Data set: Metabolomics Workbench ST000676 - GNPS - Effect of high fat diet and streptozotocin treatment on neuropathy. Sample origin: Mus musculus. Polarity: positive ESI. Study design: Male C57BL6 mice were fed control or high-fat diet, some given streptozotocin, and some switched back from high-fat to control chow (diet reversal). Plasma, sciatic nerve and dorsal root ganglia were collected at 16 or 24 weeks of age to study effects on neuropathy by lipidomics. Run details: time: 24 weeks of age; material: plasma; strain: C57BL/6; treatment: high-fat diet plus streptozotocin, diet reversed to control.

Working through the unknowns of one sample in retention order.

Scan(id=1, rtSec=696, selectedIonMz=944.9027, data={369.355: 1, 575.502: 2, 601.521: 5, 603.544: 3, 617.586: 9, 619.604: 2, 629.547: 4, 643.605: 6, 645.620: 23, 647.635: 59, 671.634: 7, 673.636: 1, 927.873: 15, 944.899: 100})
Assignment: Best ion formula, uncertain: C61H118NO5+.
Assigned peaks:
  944.899 precursor
  927.873 C61H115O5+ loss of NH3
  671.634 C45H83O3+
  647.635 C43H83O3+
  645.620 C43H81O3+
  643.605 C43H79O3+
  617.586 C41H77O3+

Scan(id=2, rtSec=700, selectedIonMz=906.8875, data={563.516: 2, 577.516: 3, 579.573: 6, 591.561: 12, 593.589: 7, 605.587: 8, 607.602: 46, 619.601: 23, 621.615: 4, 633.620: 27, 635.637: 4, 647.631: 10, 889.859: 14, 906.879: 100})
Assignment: Best ion formula, uncertain: C58H116NO5+. (p = 0.67).
Assigned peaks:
  906.879 precursor
  889.859 C58H113O5+ loss of NH3
  647.631 C43H83O3+
  633.620 C42H81O3+
  621.615 C41H81O3+
  619.601 C41H79O3+
  607.602 C40H79O3+
  605.587 C40H77O3+
  593.589 C39H77O3+
  579.573 C38H75O3+

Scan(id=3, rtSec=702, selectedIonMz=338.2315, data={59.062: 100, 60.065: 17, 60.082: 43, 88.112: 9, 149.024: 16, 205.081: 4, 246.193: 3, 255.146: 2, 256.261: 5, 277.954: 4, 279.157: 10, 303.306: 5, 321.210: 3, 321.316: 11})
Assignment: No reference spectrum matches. No confident formula. By mass alone: 88.112 C5H14N+, 59.062 C2H7N2+.

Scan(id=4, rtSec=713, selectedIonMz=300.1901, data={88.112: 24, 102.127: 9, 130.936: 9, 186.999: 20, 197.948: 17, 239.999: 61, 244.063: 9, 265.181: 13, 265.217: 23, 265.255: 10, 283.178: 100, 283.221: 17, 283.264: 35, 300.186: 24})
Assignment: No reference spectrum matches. No confident formula. By mass alone: 102.127 C6H16N+, 88.112 C5H14N+.

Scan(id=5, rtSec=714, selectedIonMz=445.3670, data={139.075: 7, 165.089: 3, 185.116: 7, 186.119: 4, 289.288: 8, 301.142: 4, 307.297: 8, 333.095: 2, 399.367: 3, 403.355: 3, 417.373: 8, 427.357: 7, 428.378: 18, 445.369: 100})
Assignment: Best ion formula, uncertain: C29H49O3+. A better scan would help confirm this. (p = 0.70).
Assigned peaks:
  445.369 precursor
  427.357 C29H47O2+ loss of H2O
  417.373 C28H49O2+ loss of CO
  403.355 C27H47O2+ loss of C2H2O
  307.297 C21H39O+
  289.288 C21H37+
  185.116 C10H17O3+
  139.075 C8H11O2+

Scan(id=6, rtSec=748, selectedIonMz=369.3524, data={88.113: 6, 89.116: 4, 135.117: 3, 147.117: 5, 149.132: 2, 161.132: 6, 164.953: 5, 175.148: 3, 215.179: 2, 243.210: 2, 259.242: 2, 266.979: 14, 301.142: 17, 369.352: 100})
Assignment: Ion formula C27H45+; adduct and structure open.
